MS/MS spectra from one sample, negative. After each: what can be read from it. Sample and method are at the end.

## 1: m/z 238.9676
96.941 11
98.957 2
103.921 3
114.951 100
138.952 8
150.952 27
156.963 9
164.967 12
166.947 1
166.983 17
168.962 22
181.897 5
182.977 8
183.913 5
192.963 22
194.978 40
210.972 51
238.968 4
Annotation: Reads as inorganic or metal-containing ion. (p = 0.80).

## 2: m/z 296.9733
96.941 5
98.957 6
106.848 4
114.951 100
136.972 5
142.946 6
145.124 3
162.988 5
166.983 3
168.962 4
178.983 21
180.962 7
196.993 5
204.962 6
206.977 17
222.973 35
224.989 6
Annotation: Reads as inorganic or metal-containing ion. (p = 0.80).

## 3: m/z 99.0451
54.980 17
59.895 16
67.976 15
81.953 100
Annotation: Tentative composition C5H7O2-.

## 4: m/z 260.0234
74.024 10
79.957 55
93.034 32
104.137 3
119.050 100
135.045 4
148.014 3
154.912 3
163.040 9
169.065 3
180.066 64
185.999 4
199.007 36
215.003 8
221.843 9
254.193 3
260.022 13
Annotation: [M-H]- of C9H11NO6S, probably tyrosine O-sulfate, NC(Cc1ccc(OS(=O)(=O)O)cc1)C(=O)O. (p = 0.78).
Peaks:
  74.024 C2H4NO2- glycinate
  93.034 C6H5O- (C3H5NO5S lost)
  119.050 C8H7O- (CH3NO5S lost)
  163.040 C9H7O3- (H3NO3S lost)
  180.066 C9H10NO3- from *Oc1ccc(CC(N)C(=O)O)cc1
  199.007 C8H7O4S- (CH3NO2 lost)
  215.003 C8H7O5S- (CH3NO lost)
  260.022 C9H10NO6S- (precursor)
Possible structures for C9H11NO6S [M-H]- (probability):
  tyrosine O-sulfate, NC(Cc1ccc(OS(=O)(=O)O)cc1)C(=O)O 78%
  other 22%

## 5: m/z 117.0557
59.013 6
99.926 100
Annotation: C5H9O3-; most likely C5H10O3 as [M-H]-. No structure assigned.

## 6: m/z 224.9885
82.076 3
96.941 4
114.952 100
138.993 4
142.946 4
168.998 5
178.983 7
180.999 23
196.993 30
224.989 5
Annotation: Precursor loses CO to 196.993, CO2 to 180.999.

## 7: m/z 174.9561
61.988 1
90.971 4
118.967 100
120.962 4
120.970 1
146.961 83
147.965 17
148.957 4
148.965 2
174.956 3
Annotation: Likely calcium adduct ion: CaC3H3O6-. (p = 0.89).

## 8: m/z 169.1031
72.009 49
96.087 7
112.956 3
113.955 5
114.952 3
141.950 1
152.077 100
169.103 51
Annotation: Precursor loses NH3 to 152.077.

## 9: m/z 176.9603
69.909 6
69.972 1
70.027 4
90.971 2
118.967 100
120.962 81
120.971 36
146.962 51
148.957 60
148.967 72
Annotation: Reads as inorganic or metal-containing ion. (p = 0.80).

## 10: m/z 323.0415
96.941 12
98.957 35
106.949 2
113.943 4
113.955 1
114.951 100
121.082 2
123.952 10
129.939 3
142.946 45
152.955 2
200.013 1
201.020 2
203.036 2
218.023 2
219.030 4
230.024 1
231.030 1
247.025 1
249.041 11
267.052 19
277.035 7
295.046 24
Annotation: Precursor loses CO to 295.046, C2H2O3 to 249.041.

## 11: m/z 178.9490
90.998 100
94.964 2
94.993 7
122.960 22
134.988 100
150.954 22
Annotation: Reads as inorganic or metal-containing ion. (p = 0.80).

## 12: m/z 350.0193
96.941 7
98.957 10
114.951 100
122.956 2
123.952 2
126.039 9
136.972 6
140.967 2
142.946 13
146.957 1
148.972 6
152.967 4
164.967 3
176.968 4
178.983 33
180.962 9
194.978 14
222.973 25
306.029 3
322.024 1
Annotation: Reads as inorganic or metal-containing ion. (p = 0.80).

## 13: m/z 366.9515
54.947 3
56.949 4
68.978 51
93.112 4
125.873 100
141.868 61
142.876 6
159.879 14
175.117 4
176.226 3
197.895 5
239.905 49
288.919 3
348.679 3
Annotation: Reads as inorganic or metal-containing ion. (p = 0.80).

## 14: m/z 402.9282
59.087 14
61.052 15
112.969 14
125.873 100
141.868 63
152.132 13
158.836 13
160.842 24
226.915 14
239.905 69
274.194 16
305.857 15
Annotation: Reads as inorganic or metal-containing ion. (p = 0.65).

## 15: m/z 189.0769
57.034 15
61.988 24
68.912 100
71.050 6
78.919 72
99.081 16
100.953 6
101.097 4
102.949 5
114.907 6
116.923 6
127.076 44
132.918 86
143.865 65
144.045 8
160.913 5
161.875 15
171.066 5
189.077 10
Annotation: The ion is C8H13O5-. Some main peaks are unassigned, so the spectrum may be mixed.

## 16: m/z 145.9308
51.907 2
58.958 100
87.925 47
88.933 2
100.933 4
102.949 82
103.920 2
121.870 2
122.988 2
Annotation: Reads as inorganic or metal-containing ion. (p = 0.80).
